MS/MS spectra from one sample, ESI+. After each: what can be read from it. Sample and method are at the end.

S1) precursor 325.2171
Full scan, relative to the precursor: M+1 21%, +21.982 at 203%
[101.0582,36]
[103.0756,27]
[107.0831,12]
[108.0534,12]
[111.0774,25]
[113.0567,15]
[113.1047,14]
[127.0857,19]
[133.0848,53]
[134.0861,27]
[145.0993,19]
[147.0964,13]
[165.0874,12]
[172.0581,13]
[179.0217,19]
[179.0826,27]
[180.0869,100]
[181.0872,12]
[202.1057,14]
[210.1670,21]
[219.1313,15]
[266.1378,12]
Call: Not annotated. RT = 5.7 min Energy setting: 24.

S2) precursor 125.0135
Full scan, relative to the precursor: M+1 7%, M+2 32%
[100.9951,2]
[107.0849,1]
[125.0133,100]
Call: The ion is C7H6Cl+. May be an in-source fragment. RT = 5.8 min Energy setting: 8.

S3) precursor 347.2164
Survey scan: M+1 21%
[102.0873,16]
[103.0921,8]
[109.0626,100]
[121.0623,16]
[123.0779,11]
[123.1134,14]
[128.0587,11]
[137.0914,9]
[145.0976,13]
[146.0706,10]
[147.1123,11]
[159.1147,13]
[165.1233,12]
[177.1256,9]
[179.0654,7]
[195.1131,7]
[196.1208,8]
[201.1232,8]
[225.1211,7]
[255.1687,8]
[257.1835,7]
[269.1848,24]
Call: No confident match or formula. RT = 5.9 min Energy setting: 25.

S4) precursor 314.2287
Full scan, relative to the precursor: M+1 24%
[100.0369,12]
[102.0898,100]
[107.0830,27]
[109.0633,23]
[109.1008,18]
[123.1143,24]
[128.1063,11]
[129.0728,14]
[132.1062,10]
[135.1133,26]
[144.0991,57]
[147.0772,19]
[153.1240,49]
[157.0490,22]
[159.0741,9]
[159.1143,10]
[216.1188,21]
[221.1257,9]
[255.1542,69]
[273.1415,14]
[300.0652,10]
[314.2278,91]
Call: The ion is C17H32NO4+. This scan alone may not settle the call. Much of the strong signal is not assigned to this ion. RT = 6.0 min Energy setting: 23.

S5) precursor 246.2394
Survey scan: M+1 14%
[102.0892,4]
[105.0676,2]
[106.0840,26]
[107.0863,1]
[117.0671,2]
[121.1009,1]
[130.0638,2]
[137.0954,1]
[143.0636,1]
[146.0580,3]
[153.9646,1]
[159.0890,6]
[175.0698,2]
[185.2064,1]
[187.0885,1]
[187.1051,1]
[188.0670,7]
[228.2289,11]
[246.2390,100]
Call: Losses from the precursor: H2O to 228.2289. RT = 6.0 min Energy setting: 17.

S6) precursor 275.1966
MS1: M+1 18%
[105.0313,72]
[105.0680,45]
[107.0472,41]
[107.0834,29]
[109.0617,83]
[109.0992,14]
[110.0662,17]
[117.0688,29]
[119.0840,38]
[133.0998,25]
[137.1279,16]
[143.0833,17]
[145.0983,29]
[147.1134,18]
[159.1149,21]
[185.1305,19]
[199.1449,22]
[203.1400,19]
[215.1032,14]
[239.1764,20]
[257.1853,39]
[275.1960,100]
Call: Best ion formula, uncertain: C16H28NaO2+. RT = 6.1 min Energy setting: 20.

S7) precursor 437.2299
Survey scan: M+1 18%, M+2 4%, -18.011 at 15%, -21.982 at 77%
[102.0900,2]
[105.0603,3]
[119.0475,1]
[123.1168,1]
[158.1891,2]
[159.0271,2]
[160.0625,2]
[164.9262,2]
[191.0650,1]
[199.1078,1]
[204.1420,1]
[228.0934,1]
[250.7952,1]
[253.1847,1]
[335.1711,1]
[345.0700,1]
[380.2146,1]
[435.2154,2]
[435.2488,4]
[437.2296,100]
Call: Small ions: 158.1891 C10H24N+, 123.1168 C9H15+. RT = 6.1 min Energy setting: 33.

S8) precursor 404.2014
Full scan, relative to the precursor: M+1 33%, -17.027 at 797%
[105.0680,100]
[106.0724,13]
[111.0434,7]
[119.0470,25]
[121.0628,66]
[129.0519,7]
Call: Best ion formula, uncertain: C22H30NO6+. Another ion of the same compound would help confirm this. Much of the strong signal is not assigned to this ion. RT = 6.1 min Energy setting: 30.

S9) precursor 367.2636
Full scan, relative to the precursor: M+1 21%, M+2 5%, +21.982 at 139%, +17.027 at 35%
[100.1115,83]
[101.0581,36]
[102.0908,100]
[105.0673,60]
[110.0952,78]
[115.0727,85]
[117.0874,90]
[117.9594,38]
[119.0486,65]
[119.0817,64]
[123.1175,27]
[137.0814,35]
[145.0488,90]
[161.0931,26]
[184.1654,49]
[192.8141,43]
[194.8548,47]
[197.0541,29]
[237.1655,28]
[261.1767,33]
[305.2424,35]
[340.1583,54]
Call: Small ions: 110.0952 C7H12N+, 102.0908 C5H12NO+, 100.1115 C6H14N+. RT = 6.2 min Energy setting: 27.

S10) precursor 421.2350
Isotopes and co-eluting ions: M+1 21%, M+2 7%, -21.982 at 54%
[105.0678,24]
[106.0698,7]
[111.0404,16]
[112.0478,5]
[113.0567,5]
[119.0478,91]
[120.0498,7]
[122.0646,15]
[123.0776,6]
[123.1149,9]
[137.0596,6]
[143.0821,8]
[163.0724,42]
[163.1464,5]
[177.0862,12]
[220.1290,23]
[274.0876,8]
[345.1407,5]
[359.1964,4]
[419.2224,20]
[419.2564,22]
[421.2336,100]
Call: Small ions: 163.1464 C12H19+, 123.1149 C9H15+. RT = 6.2 min Energy setting: 31.

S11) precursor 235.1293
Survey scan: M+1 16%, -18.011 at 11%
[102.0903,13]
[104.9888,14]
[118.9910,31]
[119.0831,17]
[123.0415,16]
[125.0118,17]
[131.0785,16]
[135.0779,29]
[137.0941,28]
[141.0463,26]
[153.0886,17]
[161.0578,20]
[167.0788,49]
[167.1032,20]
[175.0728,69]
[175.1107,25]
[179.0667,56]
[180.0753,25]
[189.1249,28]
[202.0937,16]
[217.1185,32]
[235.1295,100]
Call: Losses from the precursor: H2O to 217.1185, CH2O2 to 189.1249, C4H8 to 179.0667. RT = 6.3 min Energy setting: 16.

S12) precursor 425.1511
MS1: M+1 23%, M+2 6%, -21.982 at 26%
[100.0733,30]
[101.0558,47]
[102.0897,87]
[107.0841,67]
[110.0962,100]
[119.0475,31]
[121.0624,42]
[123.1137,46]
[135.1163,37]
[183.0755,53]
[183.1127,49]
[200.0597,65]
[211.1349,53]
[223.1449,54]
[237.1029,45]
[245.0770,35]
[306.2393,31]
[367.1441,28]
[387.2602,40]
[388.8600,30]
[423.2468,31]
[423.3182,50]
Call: Small ions: 135.1163 C10H15+, 110.0962 C7H12N+, 107.0841 C8H11+. RT = 6.3 min Energy setting: 32.

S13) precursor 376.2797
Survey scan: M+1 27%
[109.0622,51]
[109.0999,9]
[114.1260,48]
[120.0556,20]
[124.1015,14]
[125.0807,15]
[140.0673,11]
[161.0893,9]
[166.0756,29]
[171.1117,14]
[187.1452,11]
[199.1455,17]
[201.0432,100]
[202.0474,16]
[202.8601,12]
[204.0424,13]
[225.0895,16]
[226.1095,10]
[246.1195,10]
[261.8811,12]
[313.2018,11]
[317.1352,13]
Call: Small ions: 125.0807 C5H9N4+, 114.1260 C7H16N+, 109.0999 C8H13+. RT = 6.4 min Energy setting: 28.

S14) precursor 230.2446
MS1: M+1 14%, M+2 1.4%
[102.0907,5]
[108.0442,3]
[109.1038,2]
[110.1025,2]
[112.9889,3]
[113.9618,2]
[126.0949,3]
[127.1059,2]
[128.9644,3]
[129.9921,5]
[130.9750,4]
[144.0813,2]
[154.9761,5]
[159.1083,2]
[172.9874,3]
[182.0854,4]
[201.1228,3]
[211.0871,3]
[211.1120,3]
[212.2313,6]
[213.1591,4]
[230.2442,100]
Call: Not annotated. RT = 6.6 min Energy setting: 16.

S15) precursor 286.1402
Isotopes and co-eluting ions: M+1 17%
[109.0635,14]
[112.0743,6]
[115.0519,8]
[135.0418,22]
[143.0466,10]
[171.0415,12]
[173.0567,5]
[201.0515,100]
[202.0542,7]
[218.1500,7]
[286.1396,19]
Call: The ion is C17H20NO3+. This scan alone may not settle the call. Much of the strong signal is not assigned to this ion. RT = 6.7 min Energy setting: 20.

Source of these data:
Source: Homo sapiens
MS platform: Agilent 6550 QTOF
Method: RPLC positive mode
Material: follicular fluid
Run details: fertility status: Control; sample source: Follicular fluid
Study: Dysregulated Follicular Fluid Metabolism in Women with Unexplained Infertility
